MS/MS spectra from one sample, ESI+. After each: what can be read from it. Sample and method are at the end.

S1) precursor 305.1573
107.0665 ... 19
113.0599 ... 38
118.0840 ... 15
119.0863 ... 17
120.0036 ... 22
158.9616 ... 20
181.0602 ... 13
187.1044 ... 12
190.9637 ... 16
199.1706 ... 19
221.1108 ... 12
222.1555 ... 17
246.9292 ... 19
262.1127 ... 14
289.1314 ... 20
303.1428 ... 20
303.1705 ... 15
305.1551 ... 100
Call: Low-mass fragments fit 119.0863 C9H11+. It comes off at 586 s.

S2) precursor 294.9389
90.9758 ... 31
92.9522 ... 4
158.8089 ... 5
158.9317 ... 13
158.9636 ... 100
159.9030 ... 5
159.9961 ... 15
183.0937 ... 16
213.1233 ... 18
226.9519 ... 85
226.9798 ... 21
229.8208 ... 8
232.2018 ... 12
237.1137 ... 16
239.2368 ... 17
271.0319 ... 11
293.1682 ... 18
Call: Reads as inorganic or metal-containing ion. This scan alone may not settle the call. Confidence 0.78. It comes off at 596 s.

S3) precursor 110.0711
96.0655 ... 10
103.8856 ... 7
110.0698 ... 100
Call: Ion formula probably C5H8N3+. This scan alone may not settle the call. It comes off at 586 s.

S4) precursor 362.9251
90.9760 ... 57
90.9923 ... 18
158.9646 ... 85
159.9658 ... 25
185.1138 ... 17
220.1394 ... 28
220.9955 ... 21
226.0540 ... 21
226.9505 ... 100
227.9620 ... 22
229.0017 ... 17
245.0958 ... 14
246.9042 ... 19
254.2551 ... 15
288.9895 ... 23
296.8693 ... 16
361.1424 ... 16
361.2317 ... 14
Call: Reads as inorganic or metal-containing ion. This scan alone may not settle the call. Confidence 0.78. It comes off at 590 s.

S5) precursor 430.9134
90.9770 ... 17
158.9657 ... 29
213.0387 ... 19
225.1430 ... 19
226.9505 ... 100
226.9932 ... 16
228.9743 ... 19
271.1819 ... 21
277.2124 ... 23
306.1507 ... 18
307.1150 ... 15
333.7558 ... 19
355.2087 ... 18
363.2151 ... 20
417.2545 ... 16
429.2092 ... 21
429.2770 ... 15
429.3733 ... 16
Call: Reads as inorganic or metal-containing ion. This scan alone may not settle the call. Confidence 0.72. It comes off at 589 s.

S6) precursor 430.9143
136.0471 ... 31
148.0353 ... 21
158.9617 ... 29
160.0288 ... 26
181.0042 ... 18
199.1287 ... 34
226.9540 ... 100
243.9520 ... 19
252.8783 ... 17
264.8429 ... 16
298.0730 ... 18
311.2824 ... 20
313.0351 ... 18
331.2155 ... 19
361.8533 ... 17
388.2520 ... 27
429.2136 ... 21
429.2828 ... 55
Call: Reads as inorganic or metal-containing ion. This scan alone may not settle the call. Confidence 0.59. It comes off at 585 s.

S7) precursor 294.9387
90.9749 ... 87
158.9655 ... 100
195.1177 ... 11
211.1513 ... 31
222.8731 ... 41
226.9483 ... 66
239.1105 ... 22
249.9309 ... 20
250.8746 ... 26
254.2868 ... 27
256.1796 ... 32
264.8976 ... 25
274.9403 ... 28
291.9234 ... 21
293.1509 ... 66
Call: Reads as inorganic or metal-containing ion. This scan alone may not settle the call. Confidence 0.78. It comes off at 597 s.

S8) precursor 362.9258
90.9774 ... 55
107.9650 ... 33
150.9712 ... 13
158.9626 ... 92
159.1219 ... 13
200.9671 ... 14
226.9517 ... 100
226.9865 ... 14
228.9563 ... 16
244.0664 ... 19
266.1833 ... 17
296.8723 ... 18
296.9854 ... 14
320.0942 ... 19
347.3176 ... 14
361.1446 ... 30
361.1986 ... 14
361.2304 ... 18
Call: Reads as inorganic or metal-containing ion. This scan alone may not settle the call. Confidence 0.77. It comes off at 593 s.

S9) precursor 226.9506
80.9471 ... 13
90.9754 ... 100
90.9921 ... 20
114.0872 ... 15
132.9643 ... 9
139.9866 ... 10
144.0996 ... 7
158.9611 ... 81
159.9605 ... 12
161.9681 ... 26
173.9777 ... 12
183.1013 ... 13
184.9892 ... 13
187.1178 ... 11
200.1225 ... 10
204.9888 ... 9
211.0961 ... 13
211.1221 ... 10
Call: Reads as salt cluster ion (C3HO4F3Na3+). This scan alone may not settle the call. Confidence 0.95. It comes off at 589 s.

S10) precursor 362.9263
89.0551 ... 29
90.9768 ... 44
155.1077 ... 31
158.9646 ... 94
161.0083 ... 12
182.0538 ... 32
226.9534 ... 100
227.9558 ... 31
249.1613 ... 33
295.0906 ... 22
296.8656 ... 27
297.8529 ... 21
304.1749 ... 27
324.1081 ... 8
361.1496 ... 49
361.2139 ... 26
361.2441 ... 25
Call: Reads as inorganic or metal-containing ion. This scan alone may not settle the call. Confidence 0.78. It comes off at 592 s.

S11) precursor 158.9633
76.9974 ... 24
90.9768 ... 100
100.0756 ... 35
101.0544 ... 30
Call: Reads as salt cluster ion (C2H2O4Na3+). This scan alone may not settle the call. Confidence 0.95. It comes off at 583 s.

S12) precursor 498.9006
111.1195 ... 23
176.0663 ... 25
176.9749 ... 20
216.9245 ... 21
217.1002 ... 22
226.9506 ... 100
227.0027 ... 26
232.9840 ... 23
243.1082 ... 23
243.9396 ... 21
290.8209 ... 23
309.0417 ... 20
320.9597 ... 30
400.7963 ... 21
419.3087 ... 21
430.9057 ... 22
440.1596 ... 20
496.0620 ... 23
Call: Reads as inorganic or metal-containing ion. This scan alone may not settle the call. Confidence 0.77. It comes off at 585 s.

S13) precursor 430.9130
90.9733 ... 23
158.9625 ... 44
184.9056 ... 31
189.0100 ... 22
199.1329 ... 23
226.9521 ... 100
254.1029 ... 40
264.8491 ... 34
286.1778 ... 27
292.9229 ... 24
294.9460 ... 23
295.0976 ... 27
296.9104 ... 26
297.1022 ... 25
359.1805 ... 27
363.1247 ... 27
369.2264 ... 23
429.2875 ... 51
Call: Reads as inorganic or metal-containing ion. This scan alone may not settle the call. Confidence 0.70. It comes off at 586 s.

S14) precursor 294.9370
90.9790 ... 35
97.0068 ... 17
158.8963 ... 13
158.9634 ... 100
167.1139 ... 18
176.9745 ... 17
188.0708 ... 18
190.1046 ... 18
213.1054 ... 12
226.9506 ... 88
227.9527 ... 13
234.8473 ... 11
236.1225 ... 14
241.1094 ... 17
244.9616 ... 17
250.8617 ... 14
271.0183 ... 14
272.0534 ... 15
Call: Reads as inorganic or metal-containing ion. This scan alone may not settle the call. Confidence 0.76. It comes off at 593 s.

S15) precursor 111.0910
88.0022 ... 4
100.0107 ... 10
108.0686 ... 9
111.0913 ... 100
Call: Ion formula probably C6H11N2+. This scan alone may not settle the call. It comes off at 596 s.

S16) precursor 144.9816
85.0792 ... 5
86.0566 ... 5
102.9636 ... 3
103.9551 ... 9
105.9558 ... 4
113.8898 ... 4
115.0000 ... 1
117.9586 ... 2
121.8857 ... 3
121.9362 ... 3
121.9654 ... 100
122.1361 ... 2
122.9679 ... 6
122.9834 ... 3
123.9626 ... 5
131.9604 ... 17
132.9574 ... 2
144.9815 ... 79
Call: Reads as inorganic or metal-containing ion. Confidence 0.80. It comes off at 589 s.

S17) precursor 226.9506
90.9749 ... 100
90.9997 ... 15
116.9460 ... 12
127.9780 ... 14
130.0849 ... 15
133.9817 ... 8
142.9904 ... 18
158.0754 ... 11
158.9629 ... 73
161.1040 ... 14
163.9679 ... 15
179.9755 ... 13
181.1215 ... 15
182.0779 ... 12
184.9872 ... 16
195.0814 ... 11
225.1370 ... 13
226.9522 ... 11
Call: Reads as salt cluster ion (C3HO4F3Na3+). This scan alone may not settle the call. Confidence 0.95. It comes off at 587 s.

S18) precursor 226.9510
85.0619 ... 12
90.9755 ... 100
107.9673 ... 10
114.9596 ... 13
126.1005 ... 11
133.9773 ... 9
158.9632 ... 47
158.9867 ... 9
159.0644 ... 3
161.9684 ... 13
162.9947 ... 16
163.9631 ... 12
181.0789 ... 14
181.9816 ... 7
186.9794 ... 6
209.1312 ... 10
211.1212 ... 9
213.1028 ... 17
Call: Reads as salt cluster ion (C3HO4F3Na3+). This scan alone may not settle the call. Confidence 0.95. It comes off at 590 s.

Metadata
Organism or sample type: Homo sapiens
Acquired on: maXis
Time: week 0
Clinical group: healthy
Material: skin swab, Face
Treatment: personal products before study
Method: C18 positive ESI, maXis Q-TOF
Project: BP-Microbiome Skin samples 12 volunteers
